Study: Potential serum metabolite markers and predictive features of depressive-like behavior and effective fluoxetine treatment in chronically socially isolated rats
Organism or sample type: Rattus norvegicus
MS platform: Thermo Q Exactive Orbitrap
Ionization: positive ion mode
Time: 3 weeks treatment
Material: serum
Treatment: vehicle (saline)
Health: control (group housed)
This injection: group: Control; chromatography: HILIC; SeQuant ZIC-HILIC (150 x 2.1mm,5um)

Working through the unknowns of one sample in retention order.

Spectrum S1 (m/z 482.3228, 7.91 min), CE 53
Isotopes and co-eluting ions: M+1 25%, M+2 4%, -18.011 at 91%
{55.0548, 227} <C4H7+>
{57.0340, 297} <C3H5O+>
{57.0704, 764} <C4H9+>
{58.0738, 157}
{67.0546, 143} <C5H7+>
{69.0703, 126} <C5H9+>
{70.0735, 51}
{71.0858, 228} <C5H11+>
{72.0888, 60}
{79.0547, 52} <C6H7+>
{81.0701, 157} <C6H9+>
{82.0730, 54}
{83.0859, 86} <C6H11+>
{85.1015, 107} <C6H13+>
{95.0861, 97} <C7H11+>
{96.0892, 74}
{98.9846, 62} <H4O4P+>
{341.3062, 79} <C21H41O3+>
{342.3092, 999}
{388.8026, 51}
{456.9489, 51}
{465.3138, 62}
Assignment: Composition C23H49NO7P+; not identified further. Likely class: Glycerophospholipids.

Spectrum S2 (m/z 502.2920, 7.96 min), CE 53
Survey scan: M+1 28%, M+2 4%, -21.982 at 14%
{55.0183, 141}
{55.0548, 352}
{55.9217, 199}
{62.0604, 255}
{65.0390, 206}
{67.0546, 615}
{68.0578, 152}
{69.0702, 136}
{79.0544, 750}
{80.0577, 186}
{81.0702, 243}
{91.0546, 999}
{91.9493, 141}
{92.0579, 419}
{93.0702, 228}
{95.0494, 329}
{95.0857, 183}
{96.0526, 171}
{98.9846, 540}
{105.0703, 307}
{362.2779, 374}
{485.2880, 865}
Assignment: Unknown.

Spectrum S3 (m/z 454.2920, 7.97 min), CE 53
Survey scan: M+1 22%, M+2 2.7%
{55.0547, 183} <C4H7+>
{57.0340, 380} <C3H5O+>
{57.0704, 757} <C4H9+>
{58.0737, 173}
{67.0545, 137} <C5H7+>
{69.0702, 112} <C5H9+>
{71.0858, 240} <C5H11+>
{72.0893, 113}
{81.0702, 164} <C6H9+>
{85.1015, 98} <C6H13+>
{91.9482, 140}
{91.9529, 101}
{95.0857, 92} <C7H11+>
{189.1203, 88}
{201.9048, 80}
{313.2715, 163}
{314.2777, 999}
{420.9744, 92}
{437.1930, 92}
Assignment: Tentative composition C21H45NO7P+. Likely class: Glycerophospholipids.

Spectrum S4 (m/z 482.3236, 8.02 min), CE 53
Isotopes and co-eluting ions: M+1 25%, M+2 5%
{55.0547, 230} <C4H7+>
{57.0704, 947} <C4H9+>
{58.0737, 249}
{62.0605, 550} <C2H8NO+>
{71.0859, 350} <C5H11+>
{91.9473, 368}
{91.9528, 356}
{98.9844, 911} <H4O4P+>
{116.9088, 184}
{126.0197, 180} <C5H4NO3+>
{154.8158, 186}
{312.3208, 312}
{343.3118, 495}
{466.3198, 999}
Assignment: Composition C23H49NO7P+; not identified further. Likely class: Glycerophospholipids. A better scan would help confirm this.

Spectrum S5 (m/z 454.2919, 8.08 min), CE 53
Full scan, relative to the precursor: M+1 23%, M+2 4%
{55.0549, 295} <C4H7+>
{57.0341, 202} <C3H5O+>
{57.0703, 636} <C4H9+>
{58.0736, 305}
{67.0544, 217} <C5H7+>
{69.0589, 187}
{95.0985, 178}
{97.1018, 160} <C7H13+>
{98.9846, 406} <H4O4P+>
{313.2739, 250} <C19H37O3+>
{315.2815, 688}
{438.2884, 999}
Assignment: Composition C21H45NO7P+; not identified further. Likely class: Glycerophospholipids.

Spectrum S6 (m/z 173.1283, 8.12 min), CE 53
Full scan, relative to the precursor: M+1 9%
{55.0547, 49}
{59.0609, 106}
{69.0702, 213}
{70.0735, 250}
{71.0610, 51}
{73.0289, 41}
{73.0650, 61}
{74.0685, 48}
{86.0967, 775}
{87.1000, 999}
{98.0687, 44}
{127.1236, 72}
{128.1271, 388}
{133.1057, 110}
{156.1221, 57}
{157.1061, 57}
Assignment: Likely formula C8H16N2O2 ([M+H]+, ion C8H17N2O2+). Much of the strong signal is not assigned to this ion.

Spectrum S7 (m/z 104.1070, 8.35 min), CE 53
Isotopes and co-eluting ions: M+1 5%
{58.0656, 106} <C3H8N+ (C2H6O lost)>
{59.0734, 28}
{60.0813, 406} <C3H10N+ (C2H4O lost)>
{104.1073, 999} <C5H14NO+ precursor>
Assignment: [M]+ of C5H14NO; a weak lead is Choline, C[N+](C)(C)CCO or something close to it. Likely class: Organonitrogen compounds.
Chance of each structure for C5H14NO [M]+: Choline, C[N+](C)(C)CCO: 0.47 | other: 0.53

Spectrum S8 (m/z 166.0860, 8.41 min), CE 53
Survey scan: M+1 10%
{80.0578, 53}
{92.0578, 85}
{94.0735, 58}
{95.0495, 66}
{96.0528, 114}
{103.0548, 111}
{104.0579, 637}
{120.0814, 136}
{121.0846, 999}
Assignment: Composition C9H12NO2+; not identified further. Much of the strong signal is not assigned to this ion.
